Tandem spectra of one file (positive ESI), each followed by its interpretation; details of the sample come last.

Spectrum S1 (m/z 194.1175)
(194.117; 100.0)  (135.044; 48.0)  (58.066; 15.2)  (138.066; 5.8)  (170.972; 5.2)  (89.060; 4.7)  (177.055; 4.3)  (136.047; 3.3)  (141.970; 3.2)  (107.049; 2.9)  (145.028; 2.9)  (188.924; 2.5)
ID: C11H16NO2+; most likely C11H15NO2 as [M+H]+. No structure assigned. This scan alone may not settle the call. Estimated probability 0.73. Retention 0.0 min.
Peak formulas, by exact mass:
m/z 194.117 C11H16NO2+ (precursor)
m/z 135.044 C8H7O2+
m/z 107.049 C7H7O+
m/z 58.066 C3H8N+

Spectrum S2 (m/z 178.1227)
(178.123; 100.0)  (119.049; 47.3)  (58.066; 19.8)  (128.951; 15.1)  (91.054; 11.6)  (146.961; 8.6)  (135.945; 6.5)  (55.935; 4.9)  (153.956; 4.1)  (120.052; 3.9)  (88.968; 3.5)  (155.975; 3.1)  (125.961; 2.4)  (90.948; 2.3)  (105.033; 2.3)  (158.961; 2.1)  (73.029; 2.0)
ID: Likely trimethyl(phenacyl)azanium, C[N+](C)(C)CC(=O)c1ccccc1 (C11H16NO, [M]+). Estimated probability 0.76. Retention 0.1 min.
Peak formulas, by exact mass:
m/z 178.123 C11H16NO+ (precursor)
m/z 119.049 C8H7O+
m/z 105.033 C7H5O+ benzoyl
m/z 91.054 C7H7+
m/z 58.066 C3H8N+ dimethyliminium
Candidates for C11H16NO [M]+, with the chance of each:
trimethyl(phenacyl)azanium, C[N+](C)(C)CC(=O)c1ccccc1, p=76%
other, p=24%

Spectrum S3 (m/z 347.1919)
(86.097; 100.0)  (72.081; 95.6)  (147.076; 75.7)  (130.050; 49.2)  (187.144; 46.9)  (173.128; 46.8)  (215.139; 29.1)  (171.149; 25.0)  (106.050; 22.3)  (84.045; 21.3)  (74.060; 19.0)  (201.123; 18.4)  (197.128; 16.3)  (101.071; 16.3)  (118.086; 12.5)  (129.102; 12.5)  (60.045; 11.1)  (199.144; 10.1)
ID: C14H27N4O6+; most likely C14H26N4O6 as [M+H]+. No structure assigned. Likely class: Polypeptides. Estimated probability 0.95. Retention 0.4 min.
Peak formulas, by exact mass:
m/z 215.139 C10H19N2O3+
m/z 201.123 C9H17N2O3+
m/z 199.144 C10H19N2O2+
m/z 197.128 C10H17N2O2+
m/z 187.144 C9H19N2O2+
m/z 173.128 C8H17N2O2+
m/z 171.149 C9H19N2O+
m/z 147.076 C5H11N2O3+
m/z 130.050 C5H8NO3+
m/z 118.086 C5H12NO2+
m/z 106.050 C3H8NO3+
m/z 101.071 C4H9N2O+
m/z 86.097 C5H12N+
m/z 84.045 C4H6NO+
m/z 74.060 C3H8NO+
m/z 72.081 C4H10N+
m/z 60.045 C2H6NO+
Candidates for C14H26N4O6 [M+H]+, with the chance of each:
Leu-Ser-Gln, CC(C)CC(N)C(=O)NC(CO)C(=O)NC(CCC(N)=O)C(=O)O, p=8%
Ser-Leu-Gln, CC(C)CC(NC(=O)C(N)CO)C(=O)NC(CCC(N)=O)C(=O)O, p=6%
other, p=86%

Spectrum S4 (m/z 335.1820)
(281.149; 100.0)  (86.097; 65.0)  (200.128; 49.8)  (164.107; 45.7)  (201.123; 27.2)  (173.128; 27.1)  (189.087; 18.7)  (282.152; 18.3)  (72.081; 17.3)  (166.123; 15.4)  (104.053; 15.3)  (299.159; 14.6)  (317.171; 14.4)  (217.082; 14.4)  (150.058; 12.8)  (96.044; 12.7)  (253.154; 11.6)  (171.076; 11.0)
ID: Neutral losses: H2O to 317.171, C6H10O5 to 173.128. By mass alone: 86.097 C5H12N+, 72.081 C4H10N+. Possible markers: 86.097 (leucine or isoleucine immonium). Candidate ion formulas, none certain: C14H27N2O7+ (88% of fragment height). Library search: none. Retention 0.5 min.

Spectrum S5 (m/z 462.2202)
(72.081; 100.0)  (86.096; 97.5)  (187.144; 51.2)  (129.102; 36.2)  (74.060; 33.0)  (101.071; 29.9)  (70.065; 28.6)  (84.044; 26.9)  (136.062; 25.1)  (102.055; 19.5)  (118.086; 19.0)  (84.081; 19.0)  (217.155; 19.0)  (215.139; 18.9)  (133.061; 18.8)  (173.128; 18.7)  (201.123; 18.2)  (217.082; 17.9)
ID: Tentative composition C18H32N5O9+. Estimated probability 0.72. Retention 0.5 min.
Peak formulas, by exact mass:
m/z 217.155 C10H21N2O3+
m/z 217.082 C8H13N2O5+
m/z 215.139 C10H19N2O3+
m/z 201.123 C9H17N2O3+
m/z 187.144 C9H19N2O2+
m/z 173.128 C8H17N2O2+
m/z 136.062 C5H6N5+
m/z 133.061 C4H9N2O3+
m/z 118.086 C5H12NO2+
m/z 102.055 C4H8NO2+
m/z 101.071 C4H9N2O+
m/z 86.096 C5H12N+
m/z 84.081 C5H10N+
m/z 84.044 C4H6NO+
m/z 74.060 C3H8NO+
m/z 72.081 C4H10N+
m/z 70.065 C4H8N+

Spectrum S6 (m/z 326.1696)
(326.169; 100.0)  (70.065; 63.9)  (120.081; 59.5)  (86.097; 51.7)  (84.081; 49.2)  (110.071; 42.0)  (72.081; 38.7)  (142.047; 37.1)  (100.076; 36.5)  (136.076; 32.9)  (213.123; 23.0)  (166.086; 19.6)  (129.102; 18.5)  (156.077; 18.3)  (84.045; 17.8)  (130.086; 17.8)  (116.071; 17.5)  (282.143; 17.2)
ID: Tentative composition C15H24N3O5+. This spectrum alone may not be enough to confirm it. Estimated probability 0.65. Retention 0.6 min.
Peak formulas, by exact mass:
m/z 326.169 C15H24N3O5+ (precursor)
m/z 213.123 C10H17N2O3+
m/z 166.086 C9H12NO2+
m/z 156.077 C6H10N3O2+
m/z 136.076 C8H10NO+
m/z 130.086 C6H12NO2+
m/z 116.071 C5H10NO2+
m/z 110.071 C5H8N3+
m/z 100.076 C5H10NO+
m/z 86.097 C5H12N+
m/z 84.081 C5H10N+
m/z 84.045 C4H6NO+
m/z 72.081 C4H10N+
m/z 70.065 C4H8N+

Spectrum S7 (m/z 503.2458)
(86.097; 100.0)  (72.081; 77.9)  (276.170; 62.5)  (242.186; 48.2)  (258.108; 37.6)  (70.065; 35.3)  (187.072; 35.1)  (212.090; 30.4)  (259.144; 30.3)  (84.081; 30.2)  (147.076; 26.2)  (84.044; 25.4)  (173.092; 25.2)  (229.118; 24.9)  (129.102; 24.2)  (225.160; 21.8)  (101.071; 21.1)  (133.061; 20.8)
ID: By mass alone: 101.071 C4H9N2O+, 86.097 C5H12N+, 84.081 C5H10N+, 84.044 C4H6NO+, 72.081 C4H10N+, 70.065 C4H8N+. Possible markers: 86.097 (leucine or isoleucine immonium), 84.081 (lysine or pipecolate immonium), 84.044 (glutamate or glutamine fragment). Formula: undetermined. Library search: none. Retention 0.6 min.

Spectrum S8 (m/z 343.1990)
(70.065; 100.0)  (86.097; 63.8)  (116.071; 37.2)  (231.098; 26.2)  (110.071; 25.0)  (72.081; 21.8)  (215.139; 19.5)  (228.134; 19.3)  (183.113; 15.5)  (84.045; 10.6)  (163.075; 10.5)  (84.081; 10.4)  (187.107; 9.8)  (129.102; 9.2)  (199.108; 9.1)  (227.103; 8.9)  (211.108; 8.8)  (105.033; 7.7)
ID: [M+H]+ of C15H26N4O5; a weak lead is Leu-Asn-Pro, CC(C)CC(N)C(=O)NC(CC(N)=O)C(=O)N1CCCC1C(=O)O or something close to it. Estimated probability 0.52. Retention 0.7 min.
Peak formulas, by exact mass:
m/z 231.098 C9H15N2O5+
m/z 228.134 C10H18N3O3+
m/z 227.103 C10H15N2O4+
m/z 215.139 C10H19N2O3+
m/z 211.108 C10H15N2O3+
m/z 199.108 C9H15N2O3+
m/z 187.107 C8H15N2O3+
m/z 183.113 C9H15N2O2+
m/z 163.075 C10H11O2+
m/z 116.071 C5H10NO2+
m/z 110.071 C5H8N3+
m/z 105.033 C7H5O+
m/z 86.097 C5H12N+
m/z 84.081 C5H10N+
m/z 84.045 C4H6NO+
m/z 72.081 C4H10N+
m/z 70.065 C4H8N+
Candidates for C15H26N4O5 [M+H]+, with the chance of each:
Leu-Asn-Pro, CC(C)CC(N)C(=O)NC(CC(N)=O)C(=O)N1CCCC1C(=O)O, p=12%
Ile-Asn-Pro, CCC(C)C(N)C(=O)NC(CC(N)=O)C(=O)N1CCCC1C(=O)O, p=6%
other, p=82%

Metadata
Source: Mus musculus
Mass spectrometer: Q Exactive
Material: feces
Method: C18 UHPLC, Q Exactive, positive mode
Strain: C57BL/6N
Study: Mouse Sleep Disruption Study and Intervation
